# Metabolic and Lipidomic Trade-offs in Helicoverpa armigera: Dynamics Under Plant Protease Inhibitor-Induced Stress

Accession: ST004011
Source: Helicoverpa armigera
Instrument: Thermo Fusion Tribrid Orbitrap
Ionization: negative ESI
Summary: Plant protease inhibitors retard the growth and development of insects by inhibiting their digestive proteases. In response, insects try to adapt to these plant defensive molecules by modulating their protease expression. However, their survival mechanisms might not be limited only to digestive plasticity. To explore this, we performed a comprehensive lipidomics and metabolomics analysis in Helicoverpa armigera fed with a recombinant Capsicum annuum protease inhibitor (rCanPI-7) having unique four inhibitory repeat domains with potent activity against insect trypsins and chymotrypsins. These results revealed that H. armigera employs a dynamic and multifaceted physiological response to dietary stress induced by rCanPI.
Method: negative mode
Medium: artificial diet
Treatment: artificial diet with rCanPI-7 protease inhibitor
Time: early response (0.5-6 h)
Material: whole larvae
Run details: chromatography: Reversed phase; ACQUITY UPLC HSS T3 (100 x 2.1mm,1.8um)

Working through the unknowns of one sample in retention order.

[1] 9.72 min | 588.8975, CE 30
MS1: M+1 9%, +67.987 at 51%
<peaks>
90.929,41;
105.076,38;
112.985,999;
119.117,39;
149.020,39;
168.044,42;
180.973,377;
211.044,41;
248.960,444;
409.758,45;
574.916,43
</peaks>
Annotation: Likely inorganic or metal-containing ion.

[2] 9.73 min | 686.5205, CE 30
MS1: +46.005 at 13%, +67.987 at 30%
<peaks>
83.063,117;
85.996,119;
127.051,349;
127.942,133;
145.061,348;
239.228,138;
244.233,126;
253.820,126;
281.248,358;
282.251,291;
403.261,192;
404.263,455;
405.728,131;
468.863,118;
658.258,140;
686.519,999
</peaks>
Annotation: Ion formula probably C41H69N2O6-. The selected precursor is its M+1 isotope peak.

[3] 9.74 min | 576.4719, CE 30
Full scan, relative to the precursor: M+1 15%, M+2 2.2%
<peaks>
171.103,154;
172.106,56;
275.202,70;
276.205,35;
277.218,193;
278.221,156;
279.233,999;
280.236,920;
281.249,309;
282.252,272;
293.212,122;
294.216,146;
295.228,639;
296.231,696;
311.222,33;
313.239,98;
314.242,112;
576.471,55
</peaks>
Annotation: Ion C36H63O5-, likely [M-H]- of C36H64O5; structure open. Class: Fatty Acyls. The selected precursor is its M+1 isotope peak.

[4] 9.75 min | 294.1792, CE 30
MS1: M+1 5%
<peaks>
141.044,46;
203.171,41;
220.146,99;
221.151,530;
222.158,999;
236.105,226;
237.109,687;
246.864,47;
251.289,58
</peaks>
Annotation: Ion formula C17H25O4-; adduct and structure open. The selected precursor is its M+1 isotope peak.

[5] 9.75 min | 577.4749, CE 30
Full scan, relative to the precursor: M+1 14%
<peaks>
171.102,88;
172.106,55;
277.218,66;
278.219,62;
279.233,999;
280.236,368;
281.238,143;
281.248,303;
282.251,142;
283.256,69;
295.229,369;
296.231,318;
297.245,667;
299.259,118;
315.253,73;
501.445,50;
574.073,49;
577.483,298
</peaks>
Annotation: Ion C36H63O5-, likely [M-H]- of C36H64O5; structure open. The selected precursor is its M+2 isotope peak.

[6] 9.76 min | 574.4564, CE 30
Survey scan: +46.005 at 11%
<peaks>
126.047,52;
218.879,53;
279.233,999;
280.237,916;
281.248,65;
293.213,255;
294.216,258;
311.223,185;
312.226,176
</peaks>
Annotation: Ion formula C36H61O5-; adduct and structure open. Class: Fatty Acyls. The selected precursor is its M+1 isotope peak.

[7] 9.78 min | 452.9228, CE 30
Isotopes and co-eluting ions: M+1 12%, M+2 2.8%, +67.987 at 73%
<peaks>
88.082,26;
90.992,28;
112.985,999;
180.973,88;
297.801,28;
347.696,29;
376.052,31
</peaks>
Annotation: Likely inorganic or metal-containing ion.

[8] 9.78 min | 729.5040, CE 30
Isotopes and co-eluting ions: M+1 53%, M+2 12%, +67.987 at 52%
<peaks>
90.082,42;
127.051,150 [C5H7N2O2-];
143.996,47;
145.062,149 [C5H9N2O3-];
158.952,44;
176.052,48;
221.883,53;
255.234,157 [C16H31O2-];
312.819,53;
440.997,45;
448.223,52;
491.181,50;
586.831,54;
661.516,999
</peaks>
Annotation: Ion formula probably C40H70N2NaO8-. This ion alone may not settle the call.

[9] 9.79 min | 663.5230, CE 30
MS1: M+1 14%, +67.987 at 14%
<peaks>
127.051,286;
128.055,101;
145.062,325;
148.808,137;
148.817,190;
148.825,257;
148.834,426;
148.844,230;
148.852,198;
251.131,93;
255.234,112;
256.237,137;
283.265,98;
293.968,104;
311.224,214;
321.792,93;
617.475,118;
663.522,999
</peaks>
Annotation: Ion formula probably C39H69N2O6-. The selected precursor is its M+2 isotope peak.

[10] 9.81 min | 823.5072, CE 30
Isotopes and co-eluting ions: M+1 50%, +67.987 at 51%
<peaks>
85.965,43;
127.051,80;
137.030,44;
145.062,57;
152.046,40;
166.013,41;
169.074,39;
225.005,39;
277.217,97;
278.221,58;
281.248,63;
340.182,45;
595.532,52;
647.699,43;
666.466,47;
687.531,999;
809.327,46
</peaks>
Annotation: Formula: undetermined. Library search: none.

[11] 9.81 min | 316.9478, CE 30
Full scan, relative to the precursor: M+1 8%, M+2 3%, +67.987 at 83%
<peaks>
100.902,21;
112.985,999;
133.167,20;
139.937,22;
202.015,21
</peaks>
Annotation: Likely inorganic or metal-containing ion.

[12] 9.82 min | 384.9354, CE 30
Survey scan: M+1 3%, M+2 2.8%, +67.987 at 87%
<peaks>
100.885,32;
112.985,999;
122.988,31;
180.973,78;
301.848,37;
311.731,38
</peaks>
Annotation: Likely inorganic or metal-containing ion.

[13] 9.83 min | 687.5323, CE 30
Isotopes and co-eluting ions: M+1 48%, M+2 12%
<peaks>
109.040,26 [C5H5N2O-];
127.051,329 [C5H7N2O2-];
128.035,44 [C5H6NO3-];
145.062,289 [C5H9N2O3-];
279.233,18 [C18H31O2-];
280.265,9;
281.249,279 [C18H33O2-];
317.259,30 [C20H33N2O-];
335.270,23 [C20H35N2O2-];
343.275,20 [C22H35N2O-];
361.286,64 [C22H37N2O2-];
363.303,9;
379.297,57 [C22H39N2O3-];
387.265,10;
405.276,135 [C23H37N2O4-];
423.286,20 [C23H39N2O5-];
669.521,60 [C41H69N2O5- (H2O lost)];
687.532,999 [precursor]
</peaks>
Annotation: Ion formula probably C41H71N2O6-. Class: Carboxylic acids and derivatives.

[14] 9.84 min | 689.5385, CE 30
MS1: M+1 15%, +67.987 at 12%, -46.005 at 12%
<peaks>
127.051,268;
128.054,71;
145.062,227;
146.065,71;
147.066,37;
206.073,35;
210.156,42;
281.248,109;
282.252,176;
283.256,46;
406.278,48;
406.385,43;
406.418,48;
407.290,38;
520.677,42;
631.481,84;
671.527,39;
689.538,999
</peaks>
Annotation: Ion formula probably C41H71N2O6-. The selected precursor is its M+2 isotope peak.

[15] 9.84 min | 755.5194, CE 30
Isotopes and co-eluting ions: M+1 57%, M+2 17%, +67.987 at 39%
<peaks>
96.080,26;
127.051,147 [C5H7N2O2-];
145.062,117 [C5H9N2O3-];
179.883,29;
233.000,29;
279.233,27;
281.248,135;
361.287,33;
403.998,27;
405.277,43;
532.931,26;
594.166,27;
669.524,50 [C41H69N2O5- (CH3NaO3 lost)];
687.532,999
</peaks>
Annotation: Ion C42H72N2NaO8-, likely [M-H+HCOONa]- of C41H72N2O6; structure open. This ion alone may not settle the call.

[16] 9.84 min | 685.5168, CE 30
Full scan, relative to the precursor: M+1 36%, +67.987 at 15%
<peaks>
103.991,147;
127.051,592 [C5H7N2O2-];
145.061,354 [C5H9N2O3-];
152.952,150;
260.203,141 [C17H26NO-];
269.227,150 [C20H29-];
281.248,480 [C18H33O2-];
284.791,153;
343.819,167;
403.261,345 [C23H35N2O4-];
406.013,146;
406.043,215;
424.184,156;
470.513,157;
671.625,194;
685.517,999 [precursor]
</peaks>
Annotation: Ion formula probably C39H70N2NaO6-. This ion alone may not settle the call.

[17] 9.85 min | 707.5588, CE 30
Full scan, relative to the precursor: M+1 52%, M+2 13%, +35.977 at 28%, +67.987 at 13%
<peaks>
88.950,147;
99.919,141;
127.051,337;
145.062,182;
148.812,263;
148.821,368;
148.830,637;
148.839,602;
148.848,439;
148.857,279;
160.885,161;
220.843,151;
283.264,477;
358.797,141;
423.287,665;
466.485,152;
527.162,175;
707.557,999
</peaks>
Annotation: Ion formula probably C41H75N2O7-. A better scan would help confirm this. Much of the strong signal is not assigned to this ion.

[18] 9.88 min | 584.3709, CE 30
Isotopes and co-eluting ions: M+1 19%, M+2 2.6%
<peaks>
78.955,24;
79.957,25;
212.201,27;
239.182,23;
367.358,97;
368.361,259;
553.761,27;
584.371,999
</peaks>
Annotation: Ion formula probably C32H55O7S-. The selected precursor is its M+1 isotope peak.

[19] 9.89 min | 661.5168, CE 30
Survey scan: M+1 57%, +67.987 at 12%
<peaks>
78.959,26;
109.040,22 [C5H5N2O-];
127.051,328 [C5H7N2O2-];
128.035,53 [C5H6NO3-];
140.011,45 [C6H4O4-•];
145.062,250 [C5H9N2O3-];
189.865,22;
254.249,32 [C16H32NO-];
255.233,290 [C16H31O2-];
311.222,38 [C18H31O4-];
317.259,29 [C20H33N2O-];
335.270,36 [C20H35N2O2-];
361.287,62 [C22H37N2O2-];
379.297,74 [C22H39N2O3-];
405.277,110 [C23H37N2O4-];
423.286,36 [C23H39N2O5-];
643.508,46 [C39H67N2O5- (H2O lost)];
661.517,999 [precursor]
</peaks>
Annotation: Ion formula probably C39H69N2O6-.

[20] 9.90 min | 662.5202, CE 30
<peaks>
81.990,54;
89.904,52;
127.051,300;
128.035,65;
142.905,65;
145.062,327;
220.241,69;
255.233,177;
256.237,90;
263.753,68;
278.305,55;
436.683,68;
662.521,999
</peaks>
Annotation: Ion formula probably C39H69N2O6-. The selected precursor is its M+1 isotope peak.

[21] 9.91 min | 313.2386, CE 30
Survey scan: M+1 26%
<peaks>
75.009,307 [C2H3O3-];
129.092,184 [C7H13O2-];
183.139,426 [C11H19O2-];
201.114,501 [C10H17O4-];
255.234,191 [C16H31O2- (C2H2O2 lost)];
295.229,180 [C18H31O3- (H2O lost)];
313.239,999 [precursor]
</peaks>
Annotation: Probably FA 18:1;O2, C18H34O4, as [M-H]-.

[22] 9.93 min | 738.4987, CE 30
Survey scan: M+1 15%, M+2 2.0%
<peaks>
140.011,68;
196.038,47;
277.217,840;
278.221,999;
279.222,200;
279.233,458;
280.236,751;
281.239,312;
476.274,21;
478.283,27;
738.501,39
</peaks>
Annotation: Ion formula C41H71NO8P-; adduct and structure open. The selected precursor is its M+2 isotope peak.

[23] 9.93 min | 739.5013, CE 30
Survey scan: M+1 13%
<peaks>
84.105,55;
122.034,65;
173.916,57;
207.099,81;
277.217,659 [C18H29O2-];
278.221,999;
279.223,393;
279.234,395 [C18H31O2-];
280.237,640;
281.239,560;
282.242,86;
384.763,66;
703.450,63
</peaks>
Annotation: Ion formula probably C38H73N2NaO8P-. This ion alone may not settle the call.

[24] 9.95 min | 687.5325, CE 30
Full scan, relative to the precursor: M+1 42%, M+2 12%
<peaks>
109.040,23 [C5H5N2O-];
127.051,389 [C5H7N2O2-];
128.035,43 [C5H6NO3-];
145.062,321 [C5H9N2O3-];
279.233,43 [C18H31O2-];
280.265,14;
281.249,310 [C18H33O2-];
317.260,16 [C20H33N2O-];
335.270,17 [C20H35N2O2-];
343.275,13;
361.286,65 [C22H37N2O2-];
379.296,40 [C22H39N2O3-];
387.265,19 [C23H35N2O3-];
405.276,160 [C23H37N2O4-];
413.917,13;
423.286,23 [C23H39N2O5-];
669.522,68 [C41H69N2O5- (H2O lost)];
687.532,999 [precursor]
</peaks>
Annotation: Ion formula probably C41H71N2O6-. Class: Carboxylic acids and derivatives.

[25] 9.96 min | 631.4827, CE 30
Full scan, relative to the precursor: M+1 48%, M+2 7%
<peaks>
78.959,94 [O3P-];
140.012,455 [C2H7NO4P-];
311.222,9;
631.482,999 [precursor]
</peaks>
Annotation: Ion C34H68N2O6P-, likely [M-H]- of C34H69N2O6P; structure open. Class: Organic phosphoric acids and derivatives.
